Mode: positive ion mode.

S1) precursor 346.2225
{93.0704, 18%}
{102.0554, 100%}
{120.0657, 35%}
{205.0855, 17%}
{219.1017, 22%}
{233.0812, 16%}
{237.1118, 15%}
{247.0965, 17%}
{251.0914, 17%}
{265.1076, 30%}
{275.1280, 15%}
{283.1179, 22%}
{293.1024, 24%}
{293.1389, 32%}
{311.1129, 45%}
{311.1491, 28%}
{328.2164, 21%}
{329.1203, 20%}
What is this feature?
Ion C17H32NO6+, likely [M+H]+ of C17H31NO6; structure open. It comes off at 259 s.

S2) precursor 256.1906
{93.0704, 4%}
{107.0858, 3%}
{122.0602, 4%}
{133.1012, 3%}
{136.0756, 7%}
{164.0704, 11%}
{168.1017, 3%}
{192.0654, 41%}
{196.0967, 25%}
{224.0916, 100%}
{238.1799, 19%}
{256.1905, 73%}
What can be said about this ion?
Ion formula probably C14H26NO3+. The call may need more than this one scan. Much of the strong signal is not assigned to this ion. It comes off at 281 s.

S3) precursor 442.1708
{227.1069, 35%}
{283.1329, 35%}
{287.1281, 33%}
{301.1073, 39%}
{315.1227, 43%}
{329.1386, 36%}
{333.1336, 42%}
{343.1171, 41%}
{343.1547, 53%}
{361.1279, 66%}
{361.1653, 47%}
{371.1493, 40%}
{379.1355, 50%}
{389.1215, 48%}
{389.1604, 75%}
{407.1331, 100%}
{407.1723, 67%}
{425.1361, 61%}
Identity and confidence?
Ion C20H28NO10+, likely [M+NH4]+ of C20H24O10; structure open. It comes off at 273 s.

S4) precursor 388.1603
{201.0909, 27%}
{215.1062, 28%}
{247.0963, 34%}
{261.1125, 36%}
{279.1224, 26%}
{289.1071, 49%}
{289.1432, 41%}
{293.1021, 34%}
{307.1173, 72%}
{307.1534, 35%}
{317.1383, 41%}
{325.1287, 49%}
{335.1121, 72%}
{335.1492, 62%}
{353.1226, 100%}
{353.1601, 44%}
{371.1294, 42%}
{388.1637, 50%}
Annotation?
Ion C17H26NO9+, likely [M+NH4]+ of C17H22O9; structure open. It comes off at 245 s.

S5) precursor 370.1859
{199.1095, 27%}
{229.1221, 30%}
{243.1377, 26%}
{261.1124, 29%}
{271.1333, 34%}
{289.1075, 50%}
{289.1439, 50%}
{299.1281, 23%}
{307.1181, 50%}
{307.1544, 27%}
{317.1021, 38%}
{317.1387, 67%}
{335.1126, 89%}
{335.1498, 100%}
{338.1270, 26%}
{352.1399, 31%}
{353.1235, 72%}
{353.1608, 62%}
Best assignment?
Mass differences fit NH3 to 353.1608, H2O + NH3 to 335.1498. It comes off at 249 s.

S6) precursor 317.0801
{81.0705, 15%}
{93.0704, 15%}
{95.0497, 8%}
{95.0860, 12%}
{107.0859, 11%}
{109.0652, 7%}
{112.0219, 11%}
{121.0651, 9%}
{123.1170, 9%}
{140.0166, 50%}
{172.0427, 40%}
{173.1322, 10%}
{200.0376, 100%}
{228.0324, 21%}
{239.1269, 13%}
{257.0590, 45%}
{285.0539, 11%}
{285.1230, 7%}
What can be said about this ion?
Ion C12H17N2O6S+, likely [M+H]+ of C12H16N2O6S; structure open. Class: Carboxylic acids and derivatives. (p = 0.90). It comes off at 263 s.
Fragment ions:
m/z 81.0705 C6H9+
m/z 93.0704 C7H9+
m/z 95.0497 C6H7O+
m/z 95.0860 C7H11+
m/z 107.0859 C8H11+
m/z 109.0652 C7H9O+
m/z 112.0219 C5H6NS+
m/z 121.0651 C8H9O+
m/z 123.1170 C9H15+
m/z 140.0166 C6H6NOS+
m/z 172.0427 C7H10NO2S+
m/z 200.0376 C8H10NO3S+
m/z 228.0324 C9H10NO4S+ (loss of C3H7NO2)
m/z 257.0590 C10H13N2O4S+ (loss of C2H4O2)
m/z 285.0539 C11H13N2O5S+ (loss of CH4O)

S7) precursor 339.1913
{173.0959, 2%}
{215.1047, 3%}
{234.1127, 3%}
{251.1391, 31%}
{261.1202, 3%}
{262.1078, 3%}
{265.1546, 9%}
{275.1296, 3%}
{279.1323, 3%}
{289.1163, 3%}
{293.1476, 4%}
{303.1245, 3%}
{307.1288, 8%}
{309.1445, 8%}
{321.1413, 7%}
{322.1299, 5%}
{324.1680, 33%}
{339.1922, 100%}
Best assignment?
Formula candidates: C17H27N2O5+ (54% of fragment height). If right, neutral C17H26N2O5, [M+H]+. Under C17H27N2O5+: peaks explained: 309.1445 C15H21N2O5+, 275.1296 C16H19O4+, 265.1546 C14H21N2O3+, 262.1078 C14H16NO4+, 251.1391 C13H19N2O3+, 234.1127 C13H16NO3+, 173.0959 C12H13O+. It comes off at 248 s.

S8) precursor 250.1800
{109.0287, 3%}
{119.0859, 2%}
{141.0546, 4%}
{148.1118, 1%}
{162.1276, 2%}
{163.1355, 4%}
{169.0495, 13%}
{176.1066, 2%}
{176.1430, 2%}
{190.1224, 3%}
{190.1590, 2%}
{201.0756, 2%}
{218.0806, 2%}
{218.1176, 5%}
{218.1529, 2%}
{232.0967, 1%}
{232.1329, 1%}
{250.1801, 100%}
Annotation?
Ion formula probably C15H24NO2+. It comes off at 269 s.

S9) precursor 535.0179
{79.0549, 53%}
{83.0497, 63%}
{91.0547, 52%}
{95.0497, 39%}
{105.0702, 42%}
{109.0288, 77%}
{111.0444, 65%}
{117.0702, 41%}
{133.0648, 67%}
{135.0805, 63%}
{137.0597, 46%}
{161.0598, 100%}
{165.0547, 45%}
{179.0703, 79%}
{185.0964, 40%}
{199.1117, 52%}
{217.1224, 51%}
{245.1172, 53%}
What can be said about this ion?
Fragments with one fitting formula: 117.0702 C9H9+, 111.0444 C6H7O2+, 109.0288 C6H5O2+, 105.0702 C8H9+, 95.0497 C6H7O+, 91.0547 C7H7+, 83.0497 C5H7O+, 79.0549 C6H7+. Possible markers: 91.0547 (benzyl or tropylium). It comes off at 250 s.

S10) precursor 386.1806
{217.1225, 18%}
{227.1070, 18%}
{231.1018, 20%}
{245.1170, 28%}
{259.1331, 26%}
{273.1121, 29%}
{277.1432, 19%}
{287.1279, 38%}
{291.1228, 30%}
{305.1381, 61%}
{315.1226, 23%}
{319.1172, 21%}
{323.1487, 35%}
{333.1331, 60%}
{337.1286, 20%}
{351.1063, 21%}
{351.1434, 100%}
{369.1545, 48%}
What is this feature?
Ion C18H28NO8+, likely [M+NH4]+ of C18H24O8; structure open. (p = 0.98). It comes off at 282 s.
Fragment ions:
m/z 217.1225 C14H17O2+
m/z 227.1070 C15H15O2+
m/z 245.1170 C15H17O3+
m/z 259.1331 C16H19O3+
m/z 273.1121 C16H17O4+
m/z 277.1432 C16H21O4+
m/z 287.1279 C17H19O4+ (loss of CH9NO4)
m/z 291.1228 C16H19O5+ (loss of C2H9NO3)
m/z 315.1226 C18H19O5+ (loss of H9NO3)
m/z 323.1487 C17H23O6+ (loss of CH5NO2)
m/z 333.1331 C18H21O6+ (loss of 2 H2O + NH3)
m/z 337.1286 C17H21O7+ (loss of CH7NO)
m/z 369.1545 C18H25O8+ (loss of NH3)

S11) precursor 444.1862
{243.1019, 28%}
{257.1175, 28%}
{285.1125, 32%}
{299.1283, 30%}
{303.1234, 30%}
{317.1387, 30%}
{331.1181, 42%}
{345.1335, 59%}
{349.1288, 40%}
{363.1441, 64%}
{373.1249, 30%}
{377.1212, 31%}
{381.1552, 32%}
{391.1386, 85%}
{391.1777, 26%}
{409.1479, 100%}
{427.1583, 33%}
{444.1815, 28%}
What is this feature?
Ion C20H30NO10+, likely [M+NH4]+ of C20H26O10; structure open. (p = 0.97). It comes off at 270 s.
Fragment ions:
m/z 243.1019 C15H15O3+
m/z 285.1125 C17H17O4+
m/z 299.1283 C18H19O4+
m/z 303.1234 C17H19O5+
m/z 317.1387 C18H21O5+
m/z 331.1181 C18H19O6+
m/z 345.1335 C19H21O6+ (loss of CH9NO4)
m/z 349.1288 C18H21O7+ (loss of C2H9NO3)
m/z 363.1441 C19H23O7+ (loss of CH7NO3)
m/z 381.1552 C19H25O8+ (loss of CH5NO2)
m/z 391.1386 C20H23O8+ (loss of 2 H2O + NH3)

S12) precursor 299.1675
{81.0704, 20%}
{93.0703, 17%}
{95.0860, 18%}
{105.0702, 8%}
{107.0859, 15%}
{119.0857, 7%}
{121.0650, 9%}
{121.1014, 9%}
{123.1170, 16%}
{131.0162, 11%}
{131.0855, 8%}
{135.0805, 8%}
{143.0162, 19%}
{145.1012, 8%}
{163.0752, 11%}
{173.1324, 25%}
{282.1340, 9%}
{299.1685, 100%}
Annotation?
Ion formula probably C16H27O3S+. (p = 0.75). It comes off at 272 s.
Fragment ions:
m/z 81.0704 C6H9+
m/z 93.0703 C7H9+
m/z 95.0860 C7H11+
m/z 105.0702 C8H9+
m/z 107.0859 C8H11+
m/z 119.0857 C9H11+
m/z 121.0650 C8H9O+
m/z 121.1014 C9H13+
m/z 123.1170 C9H15+
m/z 131.0162 C5H7O2S+
m/z 131.0855 C10H11+
m/z 135.0805 C9H11O+
m/z 143.0162 C6H7O2S+
m/z 145.1012 C11H13+
m/z 163.0752 C10H11O2+
m/z 173.1324 C13H17+
m/z 299.1685 C16H27O3S+ precursor

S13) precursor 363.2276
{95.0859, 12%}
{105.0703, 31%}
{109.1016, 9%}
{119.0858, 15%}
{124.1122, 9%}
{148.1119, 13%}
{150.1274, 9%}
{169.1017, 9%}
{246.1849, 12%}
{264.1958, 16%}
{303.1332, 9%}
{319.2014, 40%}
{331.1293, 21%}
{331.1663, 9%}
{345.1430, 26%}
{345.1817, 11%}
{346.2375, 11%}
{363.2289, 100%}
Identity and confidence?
Fragments with one fitting formula: 169.1017 C13H13+, 148.1119 C10H14N+, 124.1122 C8H14N+, 119.0858 C9H11+, 109.1016 C8H13+, 105.0703 C8H9+, 95.0859 C7H11+. It comes off at 249 s.

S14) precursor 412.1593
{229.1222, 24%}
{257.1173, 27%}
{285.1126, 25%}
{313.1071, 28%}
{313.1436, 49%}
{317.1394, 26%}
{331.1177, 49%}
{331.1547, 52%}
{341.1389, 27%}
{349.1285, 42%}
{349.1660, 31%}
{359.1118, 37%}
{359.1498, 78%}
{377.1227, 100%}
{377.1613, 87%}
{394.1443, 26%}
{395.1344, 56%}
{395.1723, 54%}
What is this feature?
Ion C19H26NO9+, likely [M+NH4]+ of C19H22O9; structure open. It comes off at 264 s.

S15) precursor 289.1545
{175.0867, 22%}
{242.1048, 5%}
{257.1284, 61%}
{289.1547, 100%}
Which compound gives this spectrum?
Ion C16H21N2O3+, likely [M+H]+ of C16H20N2O3; structure open. (p = 0.89). It comes off at 270 s.
Fragment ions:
m/z 175.0867 C10H11N2O+
m/z 257.1284 C15H17N2O2+ (loss of CH4O)
m/z 289.1547 C16H21N2O3+ precursor

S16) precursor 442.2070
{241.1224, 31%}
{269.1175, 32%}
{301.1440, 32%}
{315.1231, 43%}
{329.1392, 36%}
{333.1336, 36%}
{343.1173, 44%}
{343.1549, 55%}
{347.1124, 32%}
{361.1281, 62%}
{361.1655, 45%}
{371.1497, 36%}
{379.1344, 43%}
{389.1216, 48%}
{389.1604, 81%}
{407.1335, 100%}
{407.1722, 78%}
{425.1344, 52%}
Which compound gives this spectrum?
Ion C21H32NO9+, likely [M+NH4]+ of C21H28O9; structure open. (p = 0.92). It comes off at 281 s.
Fragment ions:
m/z 241.1224 C16H17O2+
m/z 301.1440 C18H21O4+
m/z 315.1231 C18H19O5+
m/z 329.1392 C19H21O5+
m/z 333.1336 C18H21O6+
m/z 343.1173 C19H19O6+ (loss of C2H13NO3)
m/z 343.1549 C20H23O5+ (loss of CH9NO4)
m/z 347.1124 C18H19O7+ (loss of C3H13NO2)
m/z 361.1281 C19H21O7+ (loss of C2H11NO2)
m/z 361.1655 C20H25O6+ (loss of CH7NO3)
m/z 371.1497 C21H23O6+ (loss of H9NO3)
m/z 389.1604 C21H25O7+ (loss of 2 H2O + NH3)
m/z 407.1722 C21H27O8+ (loss of H2O + NH3)

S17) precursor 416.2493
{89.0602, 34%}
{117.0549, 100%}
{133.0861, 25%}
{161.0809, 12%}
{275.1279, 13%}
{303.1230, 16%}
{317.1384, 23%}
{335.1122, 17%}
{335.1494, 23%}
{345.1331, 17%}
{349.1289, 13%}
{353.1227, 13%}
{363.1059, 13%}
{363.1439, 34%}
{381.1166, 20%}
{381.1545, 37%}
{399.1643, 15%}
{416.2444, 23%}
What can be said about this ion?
Ion C17H38NO10+, likely [M+NH4]+ of C17H34O10; structure open. Much of the strong signal is not assigned to this ion. It comes off at 262 s.

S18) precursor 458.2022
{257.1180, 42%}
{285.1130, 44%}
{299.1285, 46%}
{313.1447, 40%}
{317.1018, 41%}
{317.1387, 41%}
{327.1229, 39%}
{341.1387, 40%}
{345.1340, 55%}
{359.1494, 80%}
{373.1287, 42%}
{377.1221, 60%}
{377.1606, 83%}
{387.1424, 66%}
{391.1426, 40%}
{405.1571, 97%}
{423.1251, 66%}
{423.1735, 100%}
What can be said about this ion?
The ion is C21H32NO10+. (p = 0.99). It comes off at 269 s.
Fragment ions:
m/z 299.1285 C18H19O4+
m/z 313.1447 C19H21O4+
m/z 317.1387 C18H21O5+
m/z 327.1229 C19H19O5+
m/z 341.1387 C20H21O5+
m/z 345.1340 C19H21O6+
m/z 359.1494 C20H23O6+ (loss of CH9NO4)
m/z 373.1287 C20H21O7+ (loss of CH11NO3)
m/z 377.1606 C20H25O7+ (loss of CH7NO3)
m/z 405.1571 C21H25O8+ (loss of 2 H2O + NH3)

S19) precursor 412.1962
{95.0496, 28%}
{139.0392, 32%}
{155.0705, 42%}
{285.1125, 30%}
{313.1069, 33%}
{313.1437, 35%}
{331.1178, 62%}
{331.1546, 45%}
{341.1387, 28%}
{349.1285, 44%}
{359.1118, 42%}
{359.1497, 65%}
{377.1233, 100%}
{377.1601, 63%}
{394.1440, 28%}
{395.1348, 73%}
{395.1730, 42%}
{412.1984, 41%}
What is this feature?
Ion C20H30NO8+, likely [M+NH4]+ of C20H26O8; structure open. (p = 0.94). It comes off at 255 s.
Fragment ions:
m/z 95.0496 C6H7O+
m/z 139.0392 C7H7O3+
m/z 155.0705 C8H11O3+
m/z 285.1125 C17H17O4+
m/z 313.1069 C18H17O5+ (loss of C2H13NO3)
m/z 313.1437 C19H21O4+ (loss of CH9NO4)
m/z 331.1178 C18H19O6+ (loss of C2H11NO2)
m/z 331.1546 C19H23O5+ (loss of CH7NO3)
m/z 341.1387 C20H21O5+ (loss of H9NO3)
m/z 349.1285 C18H21O7+ (loss of C2H9NO)
m/z 359.1497 C20H23O6+ (loss of 2 H2O + NH3)
m/z 377.1601 C20H25O7+ (loss of H2O + NH3)
m/z 412.1984 C20H30NO8+ precursor

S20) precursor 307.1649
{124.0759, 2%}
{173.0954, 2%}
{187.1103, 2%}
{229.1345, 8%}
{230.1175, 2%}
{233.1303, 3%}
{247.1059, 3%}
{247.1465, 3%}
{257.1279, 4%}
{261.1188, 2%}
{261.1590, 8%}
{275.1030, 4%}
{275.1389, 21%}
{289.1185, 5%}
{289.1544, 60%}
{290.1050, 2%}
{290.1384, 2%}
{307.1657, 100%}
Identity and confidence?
Ion C16H23N2O4+, likely [M+H]+ of C16H22N2O4; structure open. (p = 0.74). It comes off at 251 s.
Fragment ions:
m/z 229.1345 C14H17N2O+ (loss of C2H6O3)
m/z 275.1389 C15H19N2O3+ (loss of CH4O)
m/z 289.1544 C16H21N2O3+ (loss of H2O)
m/z 307.1657 C16H23N2O4+ precursor

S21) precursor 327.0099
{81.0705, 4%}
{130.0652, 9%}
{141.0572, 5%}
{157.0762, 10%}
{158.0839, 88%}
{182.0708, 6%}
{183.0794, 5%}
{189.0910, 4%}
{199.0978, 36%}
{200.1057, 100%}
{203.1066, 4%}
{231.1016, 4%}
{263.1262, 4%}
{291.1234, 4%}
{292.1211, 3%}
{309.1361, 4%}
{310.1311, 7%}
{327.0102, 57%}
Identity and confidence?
Unknown. It comes off at 265 s.

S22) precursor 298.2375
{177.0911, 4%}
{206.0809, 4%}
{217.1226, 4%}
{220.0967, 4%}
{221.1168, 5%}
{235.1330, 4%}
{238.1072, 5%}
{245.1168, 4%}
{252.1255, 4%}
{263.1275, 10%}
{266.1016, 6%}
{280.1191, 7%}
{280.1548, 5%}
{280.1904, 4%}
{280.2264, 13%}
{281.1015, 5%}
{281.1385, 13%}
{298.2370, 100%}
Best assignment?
The ion is C17H32NO3+. It comes off at 277 s.

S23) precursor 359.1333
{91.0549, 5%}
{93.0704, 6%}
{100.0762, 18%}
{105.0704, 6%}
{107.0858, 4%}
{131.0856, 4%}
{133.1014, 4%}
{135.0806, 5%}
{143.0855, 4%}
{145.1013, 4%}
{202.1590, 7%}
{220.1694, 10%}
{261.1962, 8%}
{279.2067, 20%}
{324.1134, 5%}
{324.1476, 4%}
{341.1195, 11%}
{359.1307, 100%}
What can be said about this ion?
Fragments with one fitting formula: 145.1013 C11H13+, 143.0855 C11H11+, 135.0806 C9H11O+, 133.1014 C10H13+, 131.0856 C10H11+, 107.0858 C8H11+, 105.0704 C8H9+, 100.0762 C5H10NO+, 93.0704 C7H9+, 91.0549 C7H7+. Possible markers: 91.0549 (benzyl or tropylium). It comes off at 267 s.

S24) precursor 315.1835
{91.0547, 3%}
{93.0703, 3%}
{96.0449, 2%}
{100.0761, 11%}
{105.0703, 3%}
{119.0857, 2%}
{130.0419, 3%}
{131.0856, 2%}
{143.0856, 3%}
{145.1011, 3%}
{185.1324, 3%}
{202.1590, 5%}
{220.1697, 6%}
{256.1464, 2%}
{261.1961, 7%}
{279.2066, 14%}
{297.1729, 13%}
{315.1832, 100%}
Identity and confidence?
Mass differences fit H2O to 297.1729. Fragments with one fitting formula: 145.1011 C11H13+, 143.0856 C11H11+, 131.0856 C10H11+, 119.0857 C9H11+, 105.0703 C8H9+, 100.0761 C5H10NO+, 96.0449 C5H6NO+, 93.0703 C7H9+, 91.0547 C7H7+. Possible markers: 91.0547 (benzyl or tropylium). Formula candidates: C16H28ClN2O2+ (97% of fragment height). It comes off at 258 s.

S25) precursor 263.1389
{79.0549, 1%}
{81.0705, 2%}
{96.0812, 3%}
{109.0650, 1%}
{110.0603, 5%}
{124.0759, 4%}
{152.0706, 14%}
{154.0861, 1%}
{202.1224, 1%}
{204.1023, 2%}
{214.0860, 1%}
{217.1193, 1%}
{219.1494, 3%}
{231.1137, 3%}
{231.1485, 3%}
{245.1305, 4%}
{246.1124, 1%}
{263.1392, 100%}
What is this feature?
The ion is C14H19N2O3+. This scan alone may not settle the call. (p = 0.96). It comes off at 275 s.
Fragment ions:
m/z 79.0549 C6H7+
m/z 81.0705 C6H9+
m/z 96.0812 C6H10N+
m/z 109.0650 C7H9O+
m/z 110.0603 C6H8NO+
m/z 124.0759 C7H10NO+
m/z 152.0706 C8H10NO2+
m/z 154.0861 C8H12NO2+
m/z 202.1224 C13H16NO+ (loss of CH3NO2)
m/z 204.1023 C12H14NO2+ (loss of C2H5NO)
m/z 214.0860 C13H12NO2+ (loss of CH7NO)
m/z 219.1494 C13H19N2O+ (loss of CO2)
m/z 231.1137 C13H15N2O2+ (loss of CH4O)
m/z 246.1124 C14H16NO3+ (loss of NH3)
m/z 263.1392 C14H19N2O3+ precursor

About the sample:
Source given for the study: environmental samples
Instrument: Q Exactive
Sample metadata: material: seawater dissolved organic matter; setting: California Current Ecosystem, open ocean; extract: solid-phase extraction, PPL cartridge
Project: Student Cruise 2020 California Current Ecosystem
